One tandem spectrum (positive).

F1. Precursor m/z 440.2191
140.0712:6.1 <C7H10NO2+> | 142.0863:11.6 <C7H12NO2+> | 160.0980:15.3 <C7H14NO3+> | 170.1194:5.7 <C9H16NO2+> | 177.0544:6.0 | 188.1290:6.9 <C9H18NO3+> | 212.1665:9.1 <C12H22NO2+> | 255.1127:11.9 <C15H15N2O2+> | 269.1302:5.4 <C16H17N2O2+> | 297.1218:6.3 | 315.1342:100.0 <C17H19N2O4+> | 316.1377:23.4 | 437.2672:9.7 | 438.2873:8.3
Interpretation: Tentative composition C24H30N3O5+. Confidence 0.56. tR 4.1 min.

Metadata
Species named by the depositors: Rhinoceros
MS platform: maXis
Preparation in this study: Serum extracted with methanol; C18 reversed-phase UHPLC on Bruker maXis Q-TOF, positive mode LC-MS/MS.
Extract: methanol
Material: serum
Project: SD Zoo - Rhino serum - 2020
Keywords: Rhino, serum metabolome
Repository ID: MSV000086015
